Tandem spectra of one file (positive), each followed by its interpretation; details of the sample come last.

Spectrum(spectrum=1, precursorMz=392.2538, precursorCharge="1+", Mz=[86.096, 120.081, 233.165, 199.180, 261.159, 227.175, 234.168, 121.084, 149.023, 87.100, 279.169, 245.186, 70.065, 166.086, 200.184, 132.102, 262.163, 182.117], intensity=[1000, 796, 447, 233, 139, 79, 75, 69, 65, 48, 42, 37, 33, 32, 31, 28, 26, 20], label=["C5H12N+", "", "C14H21N2O+", "C11H23N2O+", "C15H21N2O2+", "C12H23N2O2+", "", "", "C8H5O3+", "", "C15H23N2O3+", "", "", "", "", "", "", ""])
-> [M+H]+ of C21H33N3O4; a weak lead is Leu-Ile-Phe, CCC(C)C(NC(=O)C(N)CC(C)C)C(=O)NC(Cc1ccccc1)C(=O)O or something close to it. Likely class: Polypeptides. Estimated probability 0.52. Retention time: 2.9 min.
Candidates for C21H33N3O4 [M+H]+, with the chance of each: Leu-Leu-Phe, CC(C)CC(N)C(=O)NC(CC(C)C)C(=O)NC(Cc1ccccc1)C(=O)O 14%; Ile-Leu-Phe, CCC(C)C(N)C(=O)NC(CC(C)C)C(=O)NC(Cc1ccccc1)C(=O)O 5%; Ile-Ile-Phe, CCC(C)C(N)C(=O)NC(C(=O)NC(Cc1ccccc1)C(=O)O)C(C)CC 4%; Leu-Ile-Phe, CCC(C)C(NC(=O)C(N)CC(C)C)C(=O)NC(Cc1ccccc1)C(=O)O 3%; something else 74%

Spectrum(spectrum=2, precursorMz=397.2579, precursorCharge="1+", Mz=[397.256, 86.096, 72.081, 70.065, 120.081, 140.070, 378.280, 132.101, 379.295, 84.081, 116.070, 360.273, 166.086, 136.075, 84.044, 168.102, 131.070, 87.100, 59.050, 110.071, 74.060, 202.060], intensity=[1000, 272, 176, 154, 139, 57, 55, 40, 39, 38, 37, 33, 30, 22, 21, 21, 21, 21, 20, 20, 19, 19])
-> Fragments with one fitting formula: 131.070 C6H11O3+, 116.070 C5H10NO2+, 110.071 C5H8N3+, 86.096 C5H12N+, 84.081 C5H10N+, 84.044 C4H6NO+, 74.060 C3H8NO+, 72.081 C4H10N+, 70.065 C4H8N+, 59.050 C3H7O+. Often a marker: 86.096 (leucine or isoleucine immonium), 70.065 (proline immonium); isomers are possible. Retention time: 2.9 min.

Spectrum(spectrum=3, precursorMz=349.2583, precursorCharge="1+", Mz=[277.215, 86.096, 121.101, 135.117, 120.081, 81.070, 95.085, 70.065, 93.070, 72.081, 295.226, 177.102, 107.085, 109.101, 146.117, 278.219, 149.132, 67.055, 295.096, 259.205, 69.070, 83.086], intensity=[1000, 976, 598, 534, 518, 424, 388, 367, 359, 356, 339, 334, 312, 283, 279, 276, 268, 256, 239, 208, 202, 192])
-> Mass differences fit 3 H2O to 295.226. Fragments with one fitting formula: 149.132 C11H17+, 146.117 C7H16NO2+, 135.117 C10H15+, 121.101 C9H13+, 109.101 C8H13+, 107.085 C8H11+, 95.085 C7H11+, 93.070 C7H9+, 86.096 C5H12N+, 83.086 C6H11+, 81.070 C6H9+, 72.081 C4H10N+, 70.065 C4H8N+, 69.070 C5H9+, 67.055 C5H7+. Often a marker: 86.096 (leucine or isoleucine immonium), 70.065 (proline immonium); isomers are possible. Tentative formulas, best first: C19H33N4O2+ (score 0.09, explains 92%). Retention time: 2.9 min.

Spectrum(spectrum=4, precursorMz=284.0882, precursorCharge="1+", Mz=[284.089, 136.037, 107.049, 86.096, 95.086, 72.081, 69.070, 109.101, 55.055, 81.070, 93.070, 70.065, 121.101, 120.081, 105.070, 135.117, 156.077, 133.101, 107.085, 130.065, 91.054, 147.117], intensity=[1000, 140, 101, 66, 41, 36, 26, 25, 24, 24, 22, 22, 15, 15, 14, 14, 13, 13, 12, 12, 11, 11], label=["C14H15NNaO4+ precursor", "C5H7NNaO2+", "C7H7O+", "", "C7H11+", "C4H10N+", "C5H9+", "C8H13+", "C4H7+", "C6H9+", "C7H9+", "C4H8N+", "C9H13+", "", "C8H9+", "", "", "C10H13+", "C8H11+", "C9H8N+", "C7H7+", "C11H15+"])
-> Tentative composition C14H15NNaO4+. Estimated probability 0.56. Retention time: 3.0 min.

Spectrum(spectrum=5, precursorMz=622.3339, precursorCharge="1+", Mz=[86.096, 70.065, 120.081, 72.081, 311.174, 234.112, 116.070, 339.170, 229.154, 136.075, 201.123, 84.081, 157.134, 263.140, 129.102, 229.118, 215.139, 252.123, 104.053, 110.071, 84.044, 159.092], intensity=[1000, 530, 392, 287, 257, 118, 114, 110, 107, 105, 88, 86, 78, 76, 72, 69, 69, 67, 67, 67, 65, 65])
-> Fragments with one fitting formula: 159.092 C10H11N2+, 157.134 C8H17N2O+, 116.070 C5H10NO2+, 110.071 C5H8N3+, 86.096 C5H12N+, 84.081 C5H10N+, 84.044 C4H6NO+, 72.081 C4H10N+, 70.065 C4H8N+. Often a marker: 86.096 (leucine or isoleucine immonium), 70.065 (proline immonium); isomers are possible. Retention time: 2.9 min.

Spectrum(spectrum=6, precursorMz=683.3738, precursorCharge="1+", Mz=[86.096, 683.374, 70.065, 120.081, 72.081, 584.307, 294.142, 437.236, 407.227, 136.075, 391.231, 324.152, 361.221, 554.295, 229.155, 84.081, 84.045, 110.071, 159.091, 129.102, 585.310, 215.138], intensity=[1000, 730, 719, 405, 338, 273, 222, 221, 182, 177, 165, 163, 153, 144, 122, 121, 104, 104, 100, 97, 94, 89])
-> Fragments with one fitting formula: 159.091 C10H11N2+, 86.096 C5H12N+, 84.081 C5H10N+, 84.045 C4H6NO+, 72.081 C4H10N+, 70.065 C4H8N+. Often a marker: 86.096 (leucine or isoleucine immonium), 70.065 (proline immonium); isomers are possible. Retention time: 3.0 min.

Spectrum(spectrum=7, precursorMz=345.1886, precursorCharge="1+", Mz=[345.188, 273.167, 274.170, 86.096, 70.065, 72.081, 120.081], intensity=[1000, 502, 68, 37, 20, 17, 13], label=["C15H30NaO7+ precursor", "C12H26NaO5+ loss of C3H4O2", "", "", "", "", ""])
-> C15H30NaO7+; most likely C15H30O7 as [M+Na]+. No structure assigned. This scan alone may not settle the call. Estimated probability 0.79. Retention time: 2.9 min.
Candidates for C15H30O7 [M+Na]+, with the chance of each: CCCCOCCOCCOCCOCCOCCC(=O)O 35%; CC(O)COC(C)COC(C)COC(C)COCCC(=O)O 6%; something else 59%

Spectrum(spectrum=8, precursorMz=490.2920, precursorCharge="1+", Mz=[250.143, 86.096, 70.065, 267.170, 72.081, 445.233, 229.154, 120.081, 137.059, 446.238, 263.139, 268.173, 116.070, 251.146, 179.070, 230.158, 132.102, 136.075, 233.165, 110.071, 84.044, 249.159], intensity=[1000, 981, 841, 735, 728, 570, 490, 376, 304, 173, 143, 138, 132, 121, 109, 102, 79, 76, 76, 73, 73, 73], label=["C14H20NO3+", "C5H12N+", "C4H8N+", "C14H23N2O3+", "C4H10N+", "C24H33N2O6+ loss of C2H7N", "C11H21N2O3+", "", "C8H9O2+", "", "C14H19N2O3+", "", "C5H10NO2+", "", "C10H11O3+", "", "C6H14NO2+", "", "C14H21N2O+", "C5H8N3+", "C4H6NO+", "C14H21N2O2+"])
-> Tentative composition C26H40N3O6+. Estimated probability 0.54. Retention time: 2.9 min.

Spectrum(spectrum=9, precursorMz=546.2897, precursorCharge="1+", Mz=[159.092, 86.096, 70.065, 301.154, 120.081, 318.181, 72.081, 160.095, 132.081, 229.154, 263.139, 130.065, 144.080, 187.086, 274.118, 229.118, 116.070, 201.123, 136.076, 302.113, 143.118, 215.138], intensity=[1000, 964, 358, 272, 200, 183, 181, 110, 105, 101, 96, 94, 87, 80, 78, 75, 74, 72, 72, 60, 58, 53], label=["C10H11N2+", "C5H12N+", "C4H8N+", "C17H21N2O3+", "", "C17H24N3O3+", "C4H10N+", "", "C9H10N+", "C11H21N2O3+", "C14H19N2O3+", "C9H8N+", "C10H10N+", "C11H11N2O+", "C14H16N3O3+", "C10H17N2O4+", "C5H10NO2+", "C9H17N2O3+", "", "C15H16N3O4+", "C7H15N2O+", "C10H19N2O3+"])
-> C27H40N5O7+; most likely C27H39N5O7 as [M+H]+. No structure assigned. This scan alone may not settle the call. Estimated probability 0.79. Retention time: 3.0 min.

Spectrum(spectrum=10, precursorMz=617.3666, precursorCharge="1+", Mz=[86.096, 70.065, 72.081, 120.081, 215.139, 159.091, 136.076, 173.128, 199.180, 243.133, 229.155, 143.118, 130.065, 102.055, 132.102, 197.128, 227.175, 84.044, 201.123, 150.058, 171.113, 84.081], intensity=[1000, 555, 308, 204, 174, 139, 123, 121, 119, 112, 101, 100, 81, 81, 78, 77, 76, 76, 71, 66, 60, 58], label=["C5H12N+", "C4H8N+", "C4H10N+", "", "C10H19N2O3+", "C10H11N2+", "", "C8H17N2O2+", "C11H23N2O+", "C11H19N2O4+", "C11H21N2O3+", "C7H15N2O+", "C9H8N+", "C4H8NO2+", "C6H14NO2+", "C10H17N2O2+", "C12H23N2O2+", "C4H6NO+", "C9H17N2O3+", "", "C8H15N2O2+", "C5H10N+"])
-> C31H49N6O7+; most likely C31H48N6O7 as [M+H]+. No structure assigned. This scan alone may not settle the call. Estimated probability 0.75. Retention time: 2.9 min.

Spectrum(spectrum=11, precursorMz=426.2396, precursorCharge="1+", Mz=[120.081, 86.096, 233.165, 70.065, 261.159, 234.168, 121.084, 166.086, 72.081, 87.100, 132.102, 69.070, 262.163, 232.070, 279.169], intensity=[1000, 954, 662, 165, 128, 101, 76, 71, 68, 40, 30, 29, 26, 25, 20], label=["", "C5H12N+", "C14H21N2O+", "C4H8N+", "C15H21N2O2+", "", "", "C9H12NO2+", "C4H10N+", "", "", "", "", "", ""])
-> [M+H]+ of C24H31N3O4; a weak lead is Leu-Phe-Phe, CC(C)CC(N)C(=O)NC(Cc1ccccc1)C(=O)NC(Cc1ccccc1)C(=O)O or something close to it. Likely class: Polypeptides. Estimated probability 0.53. Retention time: 3.0 min.
Candidates for C24H31N3O4 [M+H]+, with the chance of each: Phe-Leu-Phe, CC(C)CC(NC(=O)C(N)Cc1ccccc1)C(=O)NC(Cc1ccccc1)C(=O)O 25%; Leu-Phe-Phe, CC(C)CC(N)C(=O)NC(Cc1ccccc1)C(=O)NC(Cc1ccccc1)C(=O)O 14%; Phe-Phe-Leu, CC(C)CC(NC(=O)C(Cc1ccccc1)NC(=O)C(N)Cc1ccccc1)C(=O)O 4%; Phe-Ile-Phe, CCC(C)C(NC(=O)C(N)Cc1ccccc1)C(=O)NC(Cc1ccccc1)C(=O)O 3%; something else 54%

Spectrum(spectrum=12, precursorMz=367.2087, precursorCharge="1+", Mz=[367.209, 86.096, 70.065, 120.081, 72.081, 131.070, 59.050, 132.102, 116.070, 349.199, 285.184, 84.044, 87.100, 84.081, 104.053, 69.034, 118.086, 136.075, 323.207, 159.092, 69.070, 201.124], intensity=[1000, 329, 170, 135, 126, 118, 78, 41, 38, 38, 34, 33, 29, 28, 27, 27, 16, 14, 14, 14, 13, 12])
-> Mass differences fit H2O to 349.199. Fragments with one fitting formula: 132.102 C6H14NO2+, 131.070 C6H11O3+, 116.070 C5H10NO2+, 86.096 C5H12N+, 84.081 C5H10N+, 84.044 C4H6NO+, 72.081 C4H10N+, 70.065 C4H8N+, 69.034 C4H5O+, 59.050 C3H7O+. Often a marker: 86.096 (leucine or isoleucine immonium), 70.065 (proline immonium); isomers are possible. Retention time: 2.9 min.

Spectrum(spectrum=13, precursorMz=216.1019, precursorCharge="1+", Mz=[216.102, 91.054, 198.149, 174.091, 70.065, 156.081, 173.083, 198.091, 172.075, 135.117, 170.096, 116.070, 152.143, 155.072, 81.070, 117.075, 138.055, 117.069, 153.128, 129.070, 69.070, 95.086], intensity=[1000, 574, 421, 202, 192, 184, 166, 132, 116, 106, 100, 91, 87, 80, 63, 63, 62, 61, 61, 55, 52, 51], label=["C13H14NO2+ precursor", "C7H7+", "", "C11H12NO+ loss of C2H2O", "C4H8N+", "C11H10N+ loss of C2H4O2", "C11H11NO+•", "C13H12NO+ loss of H2O", "C11H10NO+ loss of C2H4O", "", "C12H12N+ loss of CH2O2", "C5H10NO2+", "", "C11H9N+•", "C6H9+", "", "C7H8NO2+ loss of C6H6", "C9H9+ loss of C4H5NO2", "", "C10H9+ loss of C3H5NO2", "C5H9+", "C7H11+"])
-> Ion formula C13H14NO2+; adduct and structure open. This scan alone may not settle the call. Estimated probability 0.96. Retention time: 3.0 min.

Spectrum(spectrum=14, precursorMz=661.3928, precursorCharge="1+", Mz=[72.081, 284.160, 185.092, 70.065, 157.097, 86.096, 120.081, 397.244, 169.133, 197.128, 266.150, 369.249, 265.154, 285.163, 233.165, 261.159, 159.091, 185.164, 398.248, 55.055, 310.212, 213.159], intensity=[1000, 635, 457, 345, 320, 293, 249, 190, 140, 127, 110, 101, 89, 88, 83, 81, 61, 56, 44, 35, 33, 32], label=["C4H10N+", "C13H22N3O4+", "C8H13N2O3+", "C4H8N+", "C7H13N2O2+", "C5H12N+", "", "C19H33N4O5+", "C9H17N2O+", "C10H17N2O2+", "C13H20N3O3+", "", "C14H21N2O3+", "", "C14H21N2O+", "C15H21N2O2+", "C10H11N2+", "C10H21N2O+", "", "", "", ""])
-> Tentative composition C33H53N6O8+. This scan alone may not settle the call. Estimated probability 0.63. Retention time: 3.0 min.

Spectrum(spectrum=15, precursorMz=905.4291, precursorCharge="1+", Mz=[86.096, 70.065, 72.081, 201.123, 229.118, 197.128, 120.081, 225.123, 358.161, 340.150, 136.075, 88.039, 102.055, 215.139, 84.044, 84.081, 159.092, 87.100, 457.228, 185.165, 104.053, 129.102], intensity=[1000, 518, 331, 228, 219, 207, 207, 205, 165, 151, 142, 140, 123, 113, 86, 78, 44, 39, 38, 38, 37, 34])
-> Fragments with one fitting formula: 102.055 C4H8NO2+, 88.039 C3H6NO2+, 86.096 C5H12N+, 84.081 C5H10N+, 84.044 C4H6NO+, 72.081 C4H10N+, 70.065 C4H8N+. Often a marker: 86.096 (leucine or isoleucine immonium), 70.065 (proline immonium); isomers are possible. Retention time: 2.9 min.

Spectrum(spectrum=16, precursorMz=673.3403, precursorCharge="1+", Mz=[86.096, 70.065, 673.342, 155.081, 254.149, 72.081, 553.300, 511.288, 120.081, 319.161, 226.155, 304.115, 414.236, 532.314, 136.076, 201.124, 159.091, 138.053, 215.139, 197.128, 110.071, 84.044], intensity=[1000, 701, 657, 460, 360, 348, 224, 220, 213, 146, 125, 121, 112, 109, 109, 106, 104, 103, 102, 96, 96, 95], label=["C5H12N+", "C4H8N+", "C32H50N4NaO10+ precursor", "C7H11N2O2+", "C12H20N3O3+", "C4H10N+", "", "C26H40N4NaO5+", "", "", "C11H20N3O2+", "", "C21H33N3NaO4+", "", "", "C9H17N2O3+", "C10H11N2+", "C5H9NNaO2+", "C10H19N2O3+", "C10H17N2O2+", "C5H8N3+", "C4H6NO+"])
-> Tentative composition C32H50N4NaO10+. Estimated probability 0.71. Retention time: 2.9 min.

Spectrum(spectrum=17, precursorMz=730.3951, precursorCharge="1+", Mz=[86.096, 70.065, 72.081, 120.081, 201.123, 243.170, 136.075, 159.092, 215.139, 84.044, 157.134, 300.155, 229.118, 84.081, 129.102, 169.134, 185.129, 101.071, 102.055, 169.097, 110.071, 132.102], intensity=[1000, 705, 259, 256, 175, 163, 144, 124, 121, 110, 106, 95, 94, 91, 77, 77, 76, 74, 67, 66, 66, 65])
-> Tentative composition C35H53N8O9+. What was isolated is the M+1 isotope of that ion. Estimated probability 0.52. Retention time: 2.9 min.

Spectrum(spectrum=18, precursorMz=651.3598, precursorCharge="1+", Mz=[341.186, 311.174, 359.196, 264.122, 86.096, 116.070, 369.180, 212.128, 387.191, 339.170, 229.154, 482.264, 452.254, 120.081, 228.102, 342.189, 233.165, 261.159, 377.207, 230.138, 312.178, 351.170], intensity=[1000, 907, 858, 796, 695, 589, 535, 489, 407, 394, 370, 349, 286, 284, 250, 228, 226, 221, 209, 186, 179, 174], label=["C20H25N2O3+", "C19H23N2O2+", "C20H27N2O4+", "C14H18NO4+", "C5H12N+", "C5H10NO2+", "C21H25N2O4+", "C11H18NO3+", "C21H27N2O5+", "C20H23N2O3+", "C11H21N2O3+", "C29H38O6+•", "C28H36O5+•", "", "C14H14NO2+", "", "C14H21N2O+", "C15H21N2O2+", "C20H29N2O5+", "C11H20NO4+", "", "C21H23N2O3+"])
-> Tentative composition C32H51N4O10+. Estimated probability 0.64. Retention time: 2.9 min.

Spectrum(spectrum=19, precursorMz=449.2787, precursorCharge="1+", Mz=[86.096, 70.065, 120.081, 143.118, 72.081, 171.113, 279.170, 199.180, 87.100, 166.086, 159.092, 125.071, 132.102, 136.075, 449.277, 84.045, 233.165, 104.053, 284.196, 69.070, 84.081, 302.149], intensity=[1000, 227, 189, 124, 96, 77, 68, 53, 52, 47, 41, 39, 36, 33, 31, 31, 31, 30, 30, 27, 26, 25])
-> Tentative formulas, best first: C28H37N2O3+ (score 0.50, explains 90%). Top candidate: [M+H]+ of C28H36N2O3. Under C28H37N2O3+: fragments: 279.170 C15H23N2O3+, 199.180 C11H23N2O+, 171.113 C8H15N2O2+, 166.086 C9H12NO2+, 159.092 C10H11N2+, 143.118 C7H15N2O+, 86.096 C5H12N+, 72.081 C4H10N+, 70.065 C4H8N+. Retention time: 2.9 min.

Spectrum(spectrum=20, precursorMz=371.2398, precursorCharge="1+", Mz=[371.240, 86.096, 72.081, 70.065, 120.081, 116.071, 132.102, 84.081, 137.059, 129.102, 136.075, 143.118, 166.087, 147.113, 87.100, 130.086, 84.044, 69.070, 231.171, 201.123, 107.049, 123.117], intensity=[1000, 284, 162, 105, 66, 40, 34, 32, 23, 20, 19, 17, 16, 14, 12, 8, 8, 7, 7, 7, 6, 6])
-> Fragments with one fitting formula: 166.087 C9H12NO2+, 132.102 C6H14NO2+, 116.071 C5H10NO2+, 86.096 C5H12N+, 84.081 C5H10N+, 72.081 C4H10N+, 70.065 C4H8N+. Often a marker: 86.096 (leucine or isoleucine immonium), 70.065 (proline immonium); isomers are possible. Retention time: 2.9 min.

Spectrum(spectrum=21, precursorMz=544.3350, precursorCharge="1+", Mz=[86.096, 201.123, 300.154, 229.118, 72.081, 70.065, 120.081, 157.133, 185.128, 143.118, 215.139, 171.113, 205.086, 132.102, 245.185, 136.076, 229.152, 301.158, 187.144, 87.100, 110.071, 159.092], intensity=[1000, 418, 338, 292, 280, 251, 215, 215, 125, 124, 101, 98, 78, 77, 74, 63, 62, 53, 52, 51, 48, 47], label=["C5H12N+", "C9H17N2O3+", "C13H22N3O5+", "C10H17N2O4+", "C4H10N+", "C4H8N+", "", "C8H17N2O+", "C9H17N2O2+", "C7H15N2O+", "C10H19N2O3+", "C8H15N2O2+", "C12H13O3+", "C6H14NO2+", "C12H25N2O3+", "", "", "", "C9H19N2O2+", "", "C5H8N3+", "C10H11N2+"])
-> Tentative composition C25H46N5O8+. Estimated probability 0.69. Retention time: 2.9 min.

Spectrum(spectrum=22, precursorMz=669.2986, precursorCharge="1+", Mz=[177.054, 86.096, 70.065, 72.081, 120.081, 209.081, 145.028, 229.154, 136.076, 201.054, 149.060, 265.154, 178.058, 215.139, 205.047, 181.086, 210.086, 159.092, 267.171, 110.071, 115.086, 116.070], intensity=[1000, 658, 549, 326, 323, 321, 300, 169, 162, 126, 102, 100, 100, 73, 67, 67, 65, 64, 57, 54, 54, 51], label=["C10H9O3+", "C5H12N+", "C4H8N+", "C4H10N+", "", "C11H13O4+", "C9H5O2+", "C11H21N2O3+", "", "C12H9O3+", "C9H9O2+", "C14H21N2O3+", "", "C10H19N2O3+", "", "C10H13O3+", "", "C10H11N2+", "C14H23N2O3+", "", "C5H11N2O+", "C5H10NO2+"])
-> Tentative composition C35H45N2O11+. This scan alone may not settle the call. Estimated probability 0.72. Retention time: 3.0 min.

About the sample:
Organism: Mus musculus
Acquired on: Q Exactive
Sample: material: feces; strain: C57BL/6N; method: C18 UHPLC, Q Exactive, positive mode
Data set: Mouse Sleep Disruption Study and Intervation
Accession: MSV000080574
